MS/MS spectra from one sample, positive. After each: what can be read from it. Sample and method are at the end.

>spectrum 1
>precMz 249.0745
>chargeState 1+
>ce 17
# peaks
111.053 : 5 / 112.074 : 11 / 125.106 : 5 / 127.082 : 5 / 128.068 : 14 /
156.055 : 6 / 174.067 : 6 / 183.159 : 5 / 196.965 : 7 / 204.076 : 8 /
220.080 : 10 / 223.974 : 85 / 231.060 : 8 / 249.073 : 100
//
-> Low-mass fragments fit 112.074 C6H10NO+. No confident formula. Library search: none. Retention time: 8.0 min.

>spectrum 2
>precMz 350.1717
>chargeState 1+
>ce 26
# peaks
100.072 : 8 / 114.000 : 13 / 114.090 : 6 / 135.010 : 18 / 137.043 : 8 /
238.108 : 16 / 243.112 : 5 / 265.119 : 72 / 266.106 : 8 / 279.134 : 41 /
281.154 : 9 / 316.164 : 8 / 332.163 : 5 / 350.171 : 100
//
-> Low-mass fragments fit 114.090 C6H12NO+. Tentative formulas, best first: C14H28N3O5S+ (score 0.20, explains 57%). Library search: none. Retention time: 8.0 min.

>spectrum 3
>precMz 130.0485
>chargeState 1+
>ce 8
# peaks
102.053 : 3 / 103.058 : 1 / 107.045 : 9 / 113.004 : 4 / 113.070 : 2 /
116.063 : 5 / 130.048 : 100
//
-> Ion formula probably C5H8NO3+. A better scan would help confirm this. Retention time: 8.0 min.

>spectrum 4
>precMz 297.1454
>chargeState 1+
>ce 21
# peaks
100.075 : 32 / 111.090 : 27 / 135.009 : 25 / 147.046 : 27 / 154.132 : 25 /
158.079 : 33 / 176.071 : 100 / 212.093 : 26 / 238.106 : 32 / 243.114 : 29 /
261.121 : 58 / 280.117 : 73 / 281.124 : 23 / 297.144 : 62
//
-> Losses from the precursor: 3 H2O to 243.114. Low-mass fragments fit 100.075 C5H10NO+. No confident formula. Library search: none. Retention time: 8.0 min.

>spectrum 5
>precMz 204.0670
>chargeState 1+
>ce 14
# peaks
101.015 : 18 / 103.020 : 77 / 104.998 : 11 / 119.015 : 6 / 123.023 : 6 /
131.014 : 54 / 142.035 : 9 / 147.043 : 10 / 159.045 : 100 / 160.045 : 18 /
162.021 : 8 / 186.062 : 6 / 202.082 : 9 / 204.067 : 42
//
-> Losses from the precursor: CH3NO to 159.045. Tentative formulas, best first: C8H14NO3S+ (score 0.77, explains 49%). If C8H14NO3S+: fragments: 162.021 C5H8NO3S+, 159.045 C7H11O2S+, 131.014 C5H7O2S+, 119.015 C4H7O2S+, 103.020 C4H7OS+. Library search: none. Retention time: 8.0 min.

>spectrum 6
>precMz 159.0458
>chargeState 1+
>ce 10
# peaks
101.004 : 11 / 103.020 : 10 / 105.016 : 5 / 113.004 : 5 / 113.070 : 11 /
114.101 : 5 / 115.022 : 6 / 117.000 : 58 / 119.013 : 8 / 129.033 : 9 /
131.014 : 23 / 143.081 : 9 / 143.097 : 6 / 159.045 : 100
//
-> Losses from the precursor: C2H4 to 131.014, C3H6 to 117.000. Low-mass fragments fit 113.070 C5H9N2O+. No confident formula. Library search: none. Retention time: 8.0 min.

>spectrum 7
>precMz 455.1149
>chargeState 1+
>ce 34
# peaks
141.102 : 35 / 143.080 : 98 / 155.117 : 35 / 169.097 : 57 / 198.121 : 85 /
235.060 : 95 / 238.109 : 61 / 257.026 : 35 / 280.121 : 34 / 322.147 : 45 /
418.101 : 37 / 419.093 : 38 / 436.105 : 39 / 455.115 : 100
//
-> Losses from the precursor: 2 H2O to 419.093. Low-mass fragments fit 155.117 C8H15N2O+, 143.080 C6H11N2O2+. No confident formula. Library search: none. Retention time: 8.0 min.

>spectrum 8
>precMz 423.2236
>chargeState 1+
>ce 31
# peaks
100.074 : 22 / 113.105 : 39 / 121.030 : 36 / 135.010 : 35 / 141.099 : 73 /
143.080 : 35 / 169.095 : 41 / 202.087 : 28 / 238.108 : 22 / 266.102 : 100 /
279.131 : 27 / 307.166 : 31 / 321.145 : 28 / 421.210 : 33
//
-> Low-mass fragments fit 143.080 C6H11N2O2+. No confident formula. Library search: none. Retention time: 8.0 min.

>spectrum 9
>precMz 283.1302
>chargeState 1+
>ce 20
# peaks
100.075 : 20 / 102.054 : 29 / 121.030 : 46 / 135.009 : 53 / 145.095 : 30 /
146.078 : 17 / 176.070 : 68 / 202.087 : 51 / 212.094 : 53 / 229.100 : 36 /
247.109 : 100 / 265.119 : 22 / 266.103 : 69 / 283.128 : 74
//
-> Ion C10H23N2O5S+, likely [M+H]+ of C10H22N2O5S; structure open. Retention time: 8.1 min.
Assigned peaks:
100.075 C5H10NO+
102.054 C4H8NO2+
121.030 C4H9O2S+
135.009 C4H7O3S+
202.087 C9H16NO2S+ loss of CH7NO3
212.094 C7H18NO4S+ loss of C3H5NO
247.109 C10H19N2O3S+ loss of 2 H2O
265.119 C10H21N2O4S+ loss of H2O
266.103 C10H20NO5S+ loss of NH3
283.128 precursor

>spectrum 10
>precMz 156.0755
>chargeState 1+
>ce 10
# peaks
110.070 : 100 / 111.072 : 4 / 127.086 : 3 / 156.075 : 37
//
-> Ion C6H10N3O2+, likely [M+H]+ of C6H9N3O2; structure open. Retention time: 8.1 min.
Structure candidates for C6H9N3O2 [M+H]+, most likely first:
histidine, NC(Cc1c[nH]cn1)C(=O)O (0.15)
none of these (0.85)
Assigned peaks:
110.070 C5H8N3+ loss of CH2O2
156.075 precursor

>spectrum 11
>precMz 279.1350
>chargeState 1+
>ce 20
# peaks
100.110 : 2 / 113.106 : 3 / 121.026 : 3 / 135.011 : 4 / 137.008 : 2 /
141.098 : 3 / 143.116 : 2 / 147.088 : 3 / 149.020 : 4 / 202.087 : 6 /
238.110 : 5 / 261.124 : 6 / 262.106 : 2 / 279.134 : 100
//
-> Losses from the precursor: H2O to 261.124. Low-mass fragments fit 113.106 C6H13N2+. No confident formula. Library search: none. Retention time: 8.1 min.

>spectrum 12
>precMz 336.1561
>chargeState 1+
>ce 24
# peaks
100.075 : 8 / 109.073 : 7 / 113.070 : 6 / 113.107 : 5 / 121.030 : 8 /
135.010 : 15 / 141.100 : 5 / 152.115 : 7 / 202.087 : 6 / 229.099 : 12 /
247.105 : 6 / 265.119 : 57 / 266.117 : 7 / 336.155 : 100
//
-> Low-mass fragments fit 113.107 C6H13N2+, 113.070 C5H9N2O+, 100.075 C5H10NO+. Tentative formulas, best first: C13H26N3O5S+ (score 0.15, explains 45%). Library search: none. Retention time: 8.1 min.

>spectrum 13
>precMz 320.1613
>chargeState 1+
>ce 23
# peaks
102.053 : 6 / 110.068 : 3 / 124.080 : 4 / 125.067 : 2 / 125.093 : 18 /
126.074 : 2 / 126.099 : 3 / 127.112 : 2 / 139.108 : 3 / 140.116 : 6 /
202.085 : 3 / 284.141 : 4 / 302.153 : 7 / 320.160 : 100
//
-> No confident formula. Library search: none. Retention time: 8.1 min.

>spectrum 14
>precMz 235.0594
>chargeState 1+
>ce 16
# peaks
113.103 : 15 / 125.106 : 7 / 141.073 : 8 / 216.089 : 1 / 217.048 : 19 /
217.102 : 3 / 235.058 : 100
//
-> Losses from the precursor: H2O to 217.048. No confident formula. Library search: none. Retention time: 8.2 min.

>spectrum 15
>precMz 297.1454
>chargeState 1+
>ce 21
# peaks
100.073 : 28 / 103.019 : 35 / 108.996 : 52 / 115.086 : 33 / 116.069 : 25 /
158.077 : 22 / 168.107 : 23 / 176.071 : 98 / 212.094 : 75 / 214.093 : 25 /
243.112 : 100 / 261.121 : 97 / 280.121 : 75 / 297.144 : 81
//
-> Low-mass fragments fit 116.069 C5H10NO2+, 115.086 C5H11N2O+. No confident formula. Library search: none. Retention time: 8.2 min.

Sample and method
Source: Homo sapiens
MS platform: Agilent 6550 QTOF
Material: follicular fluid
Method: HILIC positive mode
This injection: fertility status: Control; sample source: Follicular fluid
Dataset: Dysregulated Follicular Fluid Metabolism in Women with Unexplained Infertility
